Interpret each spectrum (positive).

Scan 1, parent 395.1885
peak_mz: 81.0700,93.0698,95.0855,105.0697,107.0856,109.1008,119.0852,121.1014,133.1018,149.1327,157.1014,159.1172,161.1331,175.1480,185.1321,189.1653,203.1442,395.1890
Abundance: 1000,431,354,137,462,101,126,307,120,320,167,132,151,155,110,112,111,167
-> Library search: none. Formula candidates: C24H28ClN2O+ 0.62. The first would be C24H27ClN2O as [M+H]+. Assuming C24H28ClN2O+: assigned ions: 185.1321 C14H17+, 175.1480 C13H19+, 161.1331 C12H17+, 159.1172 C12H15+, 157.1014 C12H13+, 149.1327 C11H17+, 133.1018 C10H13+, 121.1014 C9H13+, 119.0852 C9H11+, 109.1008 C8H13+, 107.0856 C8H11+, 105.0697 C8H9+, 95.0855 C7H11+, 93.0698 C7H9+, 81.0700 C6H9+. Retention time: 5.7 min.

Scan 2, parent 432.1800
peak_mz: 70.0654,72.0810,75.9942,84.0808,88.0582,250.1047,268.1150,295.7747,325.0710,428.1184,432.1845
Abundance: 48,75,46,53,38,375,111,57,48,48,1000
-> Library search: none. Formula candidates: C18H30N3O7S+ 0.14. Low-mass fragments fit 84.0808 C5H10N+, 72.0810 C4H10N+, 70.0654 C4H8N+. Retention time: 0.5 min.

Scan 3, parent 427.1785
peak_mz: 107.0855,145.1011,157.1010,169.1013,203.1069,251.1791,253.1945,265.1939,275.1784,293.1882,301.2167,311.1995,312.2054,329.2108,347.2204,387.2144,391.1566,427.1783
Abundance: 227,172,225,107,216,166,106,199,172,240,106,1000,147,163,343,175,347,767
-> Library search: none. No confident formula. Precursor loses 2 H2O to 391.1566. Low-mass fragments fit 169.1013 C13H13+, 157.1010 C12H13+, 145.1011 C11H13+, 107.0855 C8H11+. Retention time: 2.9 min.

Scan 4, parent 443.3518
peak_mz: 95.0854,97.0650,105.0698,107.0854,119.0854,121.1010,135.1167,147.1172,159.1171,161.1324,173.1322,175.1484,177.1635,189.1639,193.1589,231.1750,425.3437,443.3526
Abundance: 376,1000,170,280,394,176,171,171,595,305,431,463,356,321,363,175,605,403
label: C7H11+,C6H9O+,C8H9+,C8H11+,C9H11+,C9H13+,C10H15+,C11H15+,C12H15+,C12H17+,C13H17+,C13H19+,C13H21+,C14H21+,C13H21O+,C16H23O+,-,C29H47O3+ (precursor)
-> Ion C29H47O3+, likely [M+H]+ of C29H46O3; structure open. Estimated probability 0.81. Retention time: 6.8 min.

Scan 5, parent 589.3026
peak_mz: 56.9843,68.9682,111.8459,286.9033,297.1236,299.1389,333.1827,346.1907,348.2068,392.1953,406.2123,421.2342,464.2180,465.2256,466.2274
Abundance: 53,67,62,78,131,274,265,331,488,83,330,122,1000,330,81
label: -,-,-,-,C17H17N2O3+,C17H19N2O3+,C21H23N3O+•,C22H24N3O+,C22H26N3O+,C23H26N3O3+,C24H28N3O3+,C22H33N2O6+,C26H30N3O5+,-,-
-> Ion C33H41N4O6+, likely [M+H]+ of C33H40N4O6; structure open. Class: Tetrapyrroles and derivatives. Estimated probability 0.82. Retention time: 4.3 min.
Possible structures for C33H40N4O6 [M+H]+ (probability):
  CC=C1C(=CC2=NC(=Cc3[nH]c(CC4NC(=O)C(CC)=C4C)c(C)c3CCC(=O)O)C(CCC(=O)O)=C2C)NC(=O)C1C (in silico) (0.10)
  other (0.90)

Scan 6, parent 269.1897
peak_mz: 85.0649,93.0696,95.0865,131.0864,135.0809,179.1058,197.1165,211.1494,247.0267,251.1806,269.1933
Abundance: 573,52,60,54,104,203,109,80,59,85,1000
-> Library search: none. No confident formula. Low-mass fragments fit 135.0809 C9H11O+, 93.0696 C7H9+, 85.0649 C5H9O+. Retention time: 2.7 min.

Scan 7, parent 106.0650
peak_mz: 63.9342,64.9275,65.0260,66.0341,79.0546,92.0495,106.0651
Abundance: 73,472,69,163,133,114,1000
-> The ion is C7H8N+. Retention time: 8.9 min.

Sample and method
Organism: Rattus norvegicus
Instrument: Q Exactive
This injection: material: cecum; method: C18 reverse phase, positive mode, Q Exactive; extract: 50% MeOH; setting: site MI
Dataset: CMI - SEED - Cecum Metabolomics
